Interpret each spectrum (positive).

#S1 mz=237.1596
- 56.9657:16
- 57.0707:13 "C4H9+"
- 59.0248:9
- 67.0551:3
- 69.9382:4
- 91.0548:14 "C7H7+"
- 93.0704:4 "C7H9+"
- 95.0497:9 "C6H7O+"
- 105.0704:3
- 108.0573:16 "C7H8O+•"
- 109.0651:5 "C7H9O+"
- 123.0807:79 "C8H11O+"
- 133.0650:7 "C9H9O+"
- 136.0758:4 "C8H10NO+"
- 149.0599:33 "C9H9O2+"
- 181.0972:100 "C9H13N2O2+"
- 203.0704:19
- 212.0761:7
What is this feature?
Ion C13H21N2O2+, likely [M+H]+ of C13H20N2O2; structure open. Collision energy 27.5.
Candidates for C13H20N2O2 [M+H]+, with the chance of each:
  N'-butyl-3-ethoxybenzohydrazide, CCCCNNC(=O)c1cccc(OCC)c1 19%
  N'-tert-butyl-3-methoxy-2-methylbenzohydrazide, COc1cccc(C(=O)NNC(C)(C)C)c1C 5%
  N-tert-butyl-3-methoxy-2-methylbenzohydrazide, COc1cccc(C(=O)N(N)C(C)(C)C)c1C 4%
  something else 72%

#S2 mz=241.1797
- 55.0551:6 "C4H7+"
- 67.0550:27 "C5H7+"
- 71.0499:100 "C4H7O+"
- 79.0549:14 "C6H7+"
- 81.0705:41 "C6H9+"
- 85.0655:7 "C5H9O+"
- 91.0548:11 "C7H7+"
- 93.0704:27 "C7H9+"
- 95.0861:19 "C7H11+"
- 105.0703:6 "C8H9+"
- 107.0859:9 "C8H11+"
- 117.0702:8 "C9H9+"
- 131.0856:8 "C10H11+"
- 133.1015:7
- 135.1169:16 "C10H15+"
- 149.1326:9 "C11H17+"
- 159.1168:17 "C12H15+"
- 177.1274:8 "C12H17O+"
What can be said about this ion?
Ion C14H25O3+, likely [M+H]+ of C14H24O3; structure open. Collision energy 27.5.
Candidates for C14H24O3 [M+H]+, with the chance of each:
  methyl 12-methoxydodeca-9,11-dienoate, COC=CC=CCCCCCCCC(=O)OC 21%
  something else 79%

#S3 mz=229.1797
- 55.0551:51 "C4H7+"
- 67.0550:90 "C5H7+"
- 69.0706:19 "C5H9+"
- 81.0705:25 "C6H9+"
- 83.0498:34 "C5H7O+"
- 83.0862:31 "C6H11+"
- 85.0654:21 "C5H9O+"
- 93.0704:15 "C7H9+"
- 95.0861:16 "C7H11+"
- 107.0859:24 "C8H11+"
- 109.1015:100 "C8H13+"
- 123.1169:24 "C9H15+"
- 127.1120:16 "C8H15O+"
- 135.1168:20 "C10H15+"
- 167.1429:22 "C11H19O+"
- 169.1224:26 "C10H17O2+"
- 173.1174:14 "C9H17O3+"
- 211.1689:30 "C13H23O2+"
Identity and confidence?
Ion C13H25O3+, likely [M+H]+ of C13H24O3; structure open. Collision energy 27.5.

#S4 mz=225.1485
- 71.0499:44 "C4H7O+"
- 81.0705:22 "C6H9+"
- 83.0498:17 "C5H7O+"
- 91.0548:26 "C7H7+"
- 95.0861:20 "C7H11+"
- 97.0653:16 "C6H9O+"
- 99.0446:100 "C5H7O2+"
- 107.0859:44 "C8H11+"
- 109.0651:32 "C7H9O+"
- 119.0495:18 "C8H7O+"
- 121.1015:18 "C9H13+"
- 123.0807:30 "C8H11O+"
- 123.1171:19 "C9H15+"
- 147.0442:17
- 167.1068:21 "C10H15O2+"
- 175.0390:23
- 183.1380:35 "C11H19O2+"
- 207.0652:26
Best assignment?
Ion C13H21O3+, likely [M+H]+ of C13H20O3; structure open. Collision energy 27.5.

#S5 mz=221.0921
- 91.0546:3
- 94.0655:4 "C6H8N+"
- 103.0548:4 "C8H7+"
- 111.0809:4 "C7H11O+"
- 121.0652:5 "C8H9O+"
- 130.0653:82 "C9H8N+"
- 131.0494:6 "C9H7O+"
- 132.0445:52 "C8H6NO+"
- 148.0757:3
- 157.0762:35 "C10H9N2+"
- 158.0601:90 "C10H8NO+"
- 159.1209:5
- 175.0867:100 "C10H11N2O+"
- 176.0710:3
- 203.0817:6 "C11H11N2O2+"
- 204.0654:5 "C11H10NO3+"
- 206.1626:3
- 221.0928:14 "precursor"
Identity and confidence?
Tentatively Oxindolylalanine, NC(CC1C(=O)Nc2ccccc21)C(=O)O (C11H12N2O3, [M+H]+). Collision energy 27.5.
Candidates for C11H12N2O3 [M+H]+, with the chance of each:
  Oxindolylalanine, NC(CC1C(=O)Nc2ccccc21)C(=O)O 62%
  O=C(O)C1CC2c3ccccc3NOC2N1 4%
  2-(3-amino-2-oxo-3,4-dihydro-1H-quinolin-4-yl)acetic acid, NC1C(=O)Nc2ccccc2C1CC(=O)O 4%
  O=C(O)C1CC2(O)c3ccccc3NC2N1 3%
  something else 27%

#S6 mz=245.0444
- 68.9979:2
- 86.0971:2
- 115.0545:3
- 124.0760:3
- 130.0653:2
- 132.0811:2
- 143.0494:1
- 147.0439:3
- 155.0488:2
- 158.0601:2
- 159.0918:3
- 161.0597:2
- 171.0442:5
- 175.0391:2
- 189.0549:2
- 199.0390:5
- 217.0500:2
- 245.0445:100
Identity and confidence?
Mass differences fit CO to 217.0500, CH2O2 to 199.0390, C2H2O3 to 171.0442. Small ions: 115.0545 C9H7+. Formula: undetermined. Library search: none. Collision energy 27.5.

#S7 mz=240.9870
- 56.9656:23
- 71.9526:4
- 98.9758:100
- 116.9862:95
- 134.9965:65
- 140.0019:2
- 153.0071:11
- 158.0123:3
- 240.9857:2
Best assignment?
Likely inorganic or metal-containing ion. Collision energy 27.5.

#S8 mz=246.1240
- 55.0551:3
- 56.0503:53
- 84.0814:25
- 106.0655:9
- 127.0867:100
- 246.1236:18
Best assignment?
Small ions: 127.0867 C6H11N2O+, 106.0655 C7H8N+, 84.0814 C5H10N+. Formula: undetermined. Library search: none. Collision energy 27.5.

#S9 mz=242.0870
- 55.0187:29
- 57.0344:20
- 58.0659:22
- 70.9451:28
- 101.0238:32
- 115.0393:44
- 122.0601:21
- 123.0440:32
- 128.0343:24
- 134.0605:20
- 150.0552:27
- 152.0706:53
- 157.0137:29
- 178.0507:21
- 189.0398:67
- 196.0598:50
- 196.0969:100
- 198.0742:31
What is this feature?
Small ions: 101.0238 C4H5O3+. Formula: undetermined. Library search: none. Collision energy 27.5.

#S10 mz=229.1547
- 56.9656:2
- 58.0660:8 "C3H8N+"
- 59.0738:2
- 60.0816:10 "C3H10N+"
- 68.0503:2
- 70.0659:54 "C4H8N+"
- 96.0813:2 "C6H10N+"
- 98.9759:1
- 114.0553:6 "C5H8NO2+"
- 114.0917:3 "C6H12NO+"
- 116.0709:1
- 116.9863:2
- 119.0190:2
- 124.0759:5 "C7H10NO+"
- 134.9964:1
- 142.0863:42 "C7H12NO2+"
- 170.0816:2 "C8H12NO3+"
- 229.1547:100 "precursor"
What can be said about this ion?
Tentatively Tmap, CC(C(=O)N1CCCC1C(=O)[O-])[N+](C)(C)C (C11H21N2O3, [M]+). Class: Carboxylic acids and derivatives. Collision energy 27.5.
Candidates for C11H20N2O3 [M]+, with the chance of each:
  Tmap, CC(C(=O)N1CCCC1C(=O)[O-])[N+](C)(C)C 69%
  something else 31%

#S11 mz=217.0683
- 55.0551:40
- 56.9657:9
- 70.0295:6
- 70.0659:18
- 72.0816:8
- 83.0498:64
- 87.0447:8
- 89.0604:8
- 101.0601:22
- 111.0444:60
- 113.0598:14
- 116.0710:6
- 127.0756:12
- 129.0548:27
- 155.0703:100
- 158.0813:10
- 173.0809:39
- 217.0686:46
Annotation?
Small ions: 101.0601 C5H9O2+, 87.0447 C4H7O2+. Formula: undetermined. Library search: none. Collision energy 27.5.

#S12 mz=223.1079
- 56.0503:4 "C3H6N+"
- 67.0551:2
- 84.0451:100 "C4H6NO+"
- 85.0292:4 "C4H5O2+"
- 91.0544:2
- 93.0704:2
- 94.0657:89 "C6H8N+"
- 95.0499:4 "C6H7O+"
- 102.0554:2
- 121.0653:2
- 130.0501:31 "C5H8NO3+"
- 131.0689:3
- 149.0235:4
- 205.1214:3
- 206.0815:14 "C11H12NO3+"
- 223.1102:3 "precursor"
Best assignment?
Tentatively H-glu(anilide)-oh, NC(CCC(=O)Nc1ccccc1)C(=O)O (C11H14N2O3, [M+H]+). Class: Carboxylic acids and derivatives. Collision energy 27.5.
Candidates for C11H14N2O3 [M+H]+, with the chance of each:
  H-glu(anilide)-oh, NC(CCC(=O)Nc1ccccc1)C(=O)O 65%
  something else 35%

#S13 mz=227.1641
- 55.0551:24 "C4H7+"
- 67.0551:79 "C5H7+"
- 69.0707:29 "C5H9+"
- 71.0500:21 "C4H7O+"
- 79.0549:50 "C6H7+"
- 81.0706:100 "C6H9+"
- 83.0862:21 "C6H11+"
- 91.0549:24 "C7H7+"
- 93.0704:62 "C7H9+"
- 95.0861:31 "C7H11+"
- 107.0859:30 "C8H11+"
- 117.0701:13 "C9H9+"
- 121.1015:23 "C9H13+"
- 131.0856:13 "C10H11+"
- 133.1013:15 "C10H13+"
- 135.1170:19 "C10H15+"
- 149.1324:48 "C11H17+"
- 159.1168:26 "C12H15+"
Best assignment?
Ion C13H23O3+, likely [M+H]+ of C13H22O3; structure open. Class: Fatty Acyls. Collision energy 27.5.

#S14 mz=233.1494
- 55.0551:4
- 56.0504:18 "C3H6N+"
- 56.9657:3
- 57.0344:3
- 58.0659:4 "C3H8N+"
- 70.0659:3
- 74.0608:100 "C3H8NO+"
- 84.0450:6 "C4H6NO+"
- 86.0970:26 "C5H12N+"
- 132.1020:17 "C6H14NO2+"
- 156.1023:3
- 171.1214:5
- 174.1126:4 "C8H16NO3+"
- 187.0245:7
- 187.1441:9 "C9H19N2O2+"
- 189.1318:3
- 215.1404:4 "C10H19N2O3+"
- 233.1507:11 "precursor"
What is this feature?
Ion C10H21N2O4+, likely [M+H]+ of C10H20N2O4; structure open. Collision energy 27.5.
Candidates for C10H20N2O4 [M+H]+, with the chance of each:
  Threonylleucine, CC(C)CC(NC(=O)C(N)C(C)O)C(=O)O 30%
  Thr-Ile, CCC(C)C(NC(=O)C(N)C(C)O)C(=O)O 10%
  something else 60%

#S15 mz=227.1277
- 55.0551:72 "C4H7+"
- 67.0550:43 "C5H7+"
- 69.0707:36 "C5H9+"
- 79.0550:56 "C6H7+"
- 81.0706:45 "C6H9+"
- 83.0864:36 "C6H11+"
- 93.0704:58 "C7H9+"
- 95.0861:57 "C7H11+"
- 97.1018:31 "C7H13+"
- 107.0499:29 "C7H7O+"
- 107.0857:55 "C8H11+"
- 121.1014:31 "C9H13+"
- 135.1169:50 "C10H15+"
- 145.1010:38 "C11H13+"
- 163.1117:82 "C11H15O+"
- 167.0704:46 "C9H11O3+"
- 199.0756:33
- 227.1277:100 "precursor"
Annotation?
Ion C12H19O4+, likely [M+H]+ of C12H18O4; structure open. Collision energy 27.5.

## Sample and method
Study organism: Artocarpus heterophyllus
MS platform: Q Exactive
Title: Reference metabolome of Artocarpus heterophyllus, several tissues, redundant spectra removed
